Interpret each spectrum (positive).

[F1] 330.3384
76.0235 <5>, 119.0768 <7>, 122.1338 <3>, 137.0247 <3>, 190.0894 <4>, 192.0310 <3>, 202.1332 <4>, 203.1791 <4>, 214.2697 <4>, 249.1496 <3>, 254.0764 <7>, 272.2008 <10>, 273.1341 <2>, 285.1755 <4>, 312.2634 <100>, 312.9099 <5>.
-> Best ion formula, uncertain: C20H44NO2+. Much of the strong signal is not assigned to this ion. Eluted at 26.3 min.

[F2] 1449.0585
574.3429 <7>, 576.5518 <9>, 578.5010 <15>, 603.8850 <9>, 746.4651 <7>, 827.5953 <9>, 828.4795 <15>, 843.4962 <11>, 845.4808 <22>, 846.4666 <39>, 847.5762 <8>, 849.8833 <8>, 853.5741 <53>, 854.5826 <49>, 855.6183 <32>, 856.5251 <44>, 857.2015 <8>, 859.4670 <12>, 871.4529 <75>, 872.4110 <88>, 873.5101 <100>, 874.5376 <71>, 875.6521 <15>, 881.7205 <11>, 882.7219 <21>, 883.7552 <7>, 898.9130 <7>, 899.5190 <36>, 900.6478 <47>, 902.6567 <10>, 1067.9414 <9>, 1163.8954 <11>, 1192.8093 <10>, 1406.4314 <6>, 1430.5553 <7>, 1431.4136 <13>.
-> Best ion formula, uncertain: C79H152NO17P2+. Much of the strong signal is not assigned to this ion. Eluted at 26.0 min.

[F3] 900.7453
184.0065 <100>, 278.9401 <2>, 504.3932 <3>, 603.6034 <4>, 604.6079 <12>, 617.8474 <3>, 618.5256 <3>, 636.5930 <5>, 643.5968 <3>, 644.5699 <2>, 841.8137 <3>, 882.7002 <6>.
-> Best ion formula, uncertain: C52H103NO8P+. This scan alone may not settle the call. Eluted at 25.9 min.

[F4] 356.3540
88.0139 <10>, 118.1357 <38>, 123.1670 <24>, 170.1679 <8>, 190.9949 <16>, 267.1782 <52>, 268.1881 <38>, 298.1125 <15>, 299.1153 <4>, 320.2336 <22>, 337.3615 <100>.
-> The ion is C22H46NO2+. Much of the strong signal is not assigned to this ion. Eluted at 26.3 min.

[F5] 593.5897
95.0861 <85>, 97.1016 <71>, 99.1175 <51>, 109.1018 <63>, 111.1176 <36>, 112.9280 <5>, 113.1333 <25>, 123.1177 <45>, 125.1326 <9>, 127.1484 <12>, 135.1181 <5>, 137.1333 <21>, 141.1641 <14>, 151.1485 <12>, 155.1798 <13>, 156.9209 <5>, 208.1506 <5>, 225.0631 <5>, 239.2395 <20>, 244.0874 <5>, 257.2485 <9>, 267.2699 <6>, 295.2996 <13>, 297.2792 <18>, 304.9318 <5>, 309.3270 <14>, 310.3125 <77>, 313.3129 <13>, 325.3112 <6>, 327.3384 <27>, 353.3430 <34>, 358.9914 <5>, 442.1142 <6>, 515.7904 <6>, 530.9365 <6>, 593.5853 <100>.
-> Low-mass fragments fit 155.1798 C11H23+, 151.1485 C11H19+, 141.1641 C10H21+, 137.1333 C10H17+, 135.1181 C10H15+, 127.1484 C9H19+, 125.1326 C9H17+, 123.1177 C9H15+, 113.1333 C8H17+, 111.1176 C8H15+, 109.1018 C8H13+, 99.1175 C7H15+, 97.1016 C7H13+, 95.0861 C7H11+. No formula scored well. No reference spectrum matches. Eluted at 26.0 min.

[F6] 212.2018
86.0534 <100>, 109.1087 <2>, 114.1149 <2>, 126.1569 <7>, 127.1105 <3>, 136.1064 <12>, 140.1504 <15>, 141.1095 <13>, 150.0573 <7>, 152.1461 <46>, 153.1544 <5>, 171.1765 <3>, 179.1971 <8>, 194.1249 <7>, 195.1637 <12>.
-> Best ion formula, uncertain: C13H26NO+. Much of the strong signal is not assigned to this ion. Eluted at 25.8 min.

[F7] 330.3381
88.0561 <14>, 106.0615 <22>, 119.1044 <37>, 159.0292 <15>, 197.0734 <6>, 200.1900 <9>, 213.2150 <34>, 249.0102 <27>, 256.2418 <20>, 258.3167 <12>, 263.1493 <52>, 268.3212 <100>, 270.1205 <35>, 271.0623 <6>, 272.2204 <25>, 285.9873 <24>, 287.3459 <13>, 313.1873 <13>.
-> Best ion formula, uncertain: C20H44NO2+. Much of the strong signal is not assigned to this ion. Eluted at 25.8 min.

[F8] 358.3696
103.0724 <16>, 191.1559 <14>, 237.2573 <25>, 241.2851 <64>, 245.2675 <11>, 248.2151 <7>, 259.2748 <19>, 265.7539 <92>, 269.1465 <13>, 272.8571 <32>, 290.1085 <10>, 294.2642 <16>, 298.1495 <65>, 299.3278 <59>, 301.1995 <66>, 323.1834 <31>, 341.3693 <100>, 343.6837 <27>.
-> Best ion formula, uncertain: C22H48NO2+. Eluted at 25.9 min.

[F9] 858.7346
184.0304 <100> (C8H9O3P+•), 281.2271 <2>, 575.5118 <8>, 576.6058 <2>, 594.6140 <3>, 599.5771 <2>, 601.5715 <5> (C37H78O3P+), 602.5751 <2>, 717.7571 <4>, 797.7446 <2>, 798.6968 <9>, 799.7934 <2>.
-> Best ion formula, uncertain: C50H101NO7P+. This scan alone may not settle the call. Eluted at 25.8 min.

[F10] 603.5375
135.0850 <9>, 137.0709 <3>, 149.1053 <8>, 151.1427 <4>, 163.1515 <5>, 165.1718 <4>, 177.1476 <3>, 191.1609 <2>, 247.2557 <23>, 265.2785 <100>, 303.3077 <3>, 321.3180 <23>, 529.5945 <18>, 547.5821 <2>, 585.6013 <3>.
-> Best ion formula, uncertain: C39H71O4+. This scan alone may not settle the call. Much of the strong signal is not assigned to this ion. Eluted at 25.9 min.

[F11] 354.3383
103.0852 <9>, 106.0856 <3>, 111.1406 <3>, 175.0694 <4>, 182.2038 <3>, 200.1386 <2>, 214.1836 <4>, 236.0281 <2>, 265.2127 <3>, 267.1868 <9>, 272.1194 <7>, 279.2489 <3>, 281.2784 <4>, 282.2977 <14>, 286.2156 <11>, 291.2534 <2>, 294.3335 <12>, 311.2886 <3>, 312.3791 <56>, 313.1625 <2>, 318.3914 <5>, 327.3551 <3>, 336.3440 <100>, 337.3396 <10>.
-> Best ion formula, uncertain: C22H44NO2+. This scan alone may not settle the call. Much of the strong signal is not assigned to this ion. Eluted at 26.2 min.

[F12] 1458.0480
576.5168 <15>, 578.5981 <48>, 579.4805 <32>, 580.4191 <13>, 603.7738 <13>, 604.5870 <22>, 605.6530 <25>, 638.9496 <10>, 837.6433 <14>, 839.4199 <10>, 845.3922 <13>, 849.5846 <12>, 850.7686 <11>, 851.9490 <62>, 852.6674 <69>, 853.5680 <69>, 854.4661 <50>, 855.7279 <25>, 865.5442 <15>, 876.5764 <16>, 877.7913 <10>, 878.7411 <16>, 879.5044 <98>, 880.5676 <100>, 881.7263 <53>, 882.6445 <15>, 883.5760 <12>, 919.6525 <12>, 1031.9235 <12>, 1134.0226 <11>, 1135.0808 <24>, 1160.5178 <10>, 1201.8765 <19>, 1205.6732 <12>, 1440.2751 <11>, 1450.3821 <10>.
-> Best ion formula, uncertain: C81H151O17P2+. This ion alone may not settle the call. Much of the strong signal is not assigned to this ion. Eluted at 25.9 min.

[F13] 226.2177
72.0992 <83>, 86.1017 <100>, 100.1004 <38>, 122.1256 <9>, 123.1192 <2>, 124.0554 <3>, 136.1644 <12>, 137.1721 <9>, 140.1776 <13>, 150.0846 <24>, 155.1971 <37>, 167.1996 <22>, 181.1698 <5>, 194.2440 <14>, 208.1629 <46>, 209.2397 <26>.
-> Best ion formula, uncertain: C14H28NO+. This scan alone may not settle the call. Much of the strong signal is not assigned to this ion. Eluted at 26.1 min.

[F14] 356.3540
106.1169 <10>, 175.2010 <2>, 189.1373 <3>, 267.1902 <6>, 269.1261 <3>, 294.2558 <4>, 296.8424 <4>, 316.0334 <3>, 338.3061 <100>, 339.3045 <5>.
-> The ion is C22H46NO2+. Much of the strong signal is not assigned to this ion. Eluted at 25.8 min.

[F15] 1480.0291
95.0860 <5> (C7H11+), 97.1018 <3>, 109.1020 <3>, 121.1020 <4>, 135.1180 <3>, 176.9941 <4>, 247.2436 <3>, 256.9600 <11> (C3H8NaO8P2+), 265.2541 <8> (C18H33O+), 274.9709 <100> (C3H10NaO9P2+), 575.5073 <2>, 595.2421 <2>, 603.5380 <89>, 613.2554 <3>, 631.5681 <2>, 877.4993 <7>.
-> C81H150NaO17P2+; most likely C81H150O17P2 as [M+Na]+. No structure assigned. Eluted at 25.9 min.

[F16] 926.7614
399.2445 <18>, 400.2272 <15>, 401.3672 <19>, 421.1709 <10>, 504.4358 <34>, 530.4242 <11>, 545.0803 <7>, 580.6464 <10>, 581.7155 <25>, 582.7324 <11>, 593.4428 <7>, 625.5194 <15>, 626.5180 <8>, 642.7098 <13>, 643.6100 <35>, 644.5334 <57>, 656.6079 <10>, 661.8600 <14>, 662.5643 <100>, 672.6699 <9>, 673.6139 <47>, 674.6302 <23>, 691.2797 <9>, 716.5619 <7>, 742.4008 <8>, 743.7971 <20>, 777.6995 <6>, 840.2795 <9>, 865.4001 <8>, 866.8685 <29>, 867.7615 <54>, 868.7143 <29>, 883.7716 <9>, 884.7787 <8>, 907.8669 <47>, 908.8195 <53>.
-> Best ion formula, uncertain: C54H105NO8P+. This ion alone may not settle the call. Eluted at 25.9 min.

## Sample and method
Species: Homo sapiens
Instrument: LTQ Orbitrap Velos
Time: 48 h
Material: cells
Strain: HEK293T
Treatment: viral protein NSP6 plasmid
Study: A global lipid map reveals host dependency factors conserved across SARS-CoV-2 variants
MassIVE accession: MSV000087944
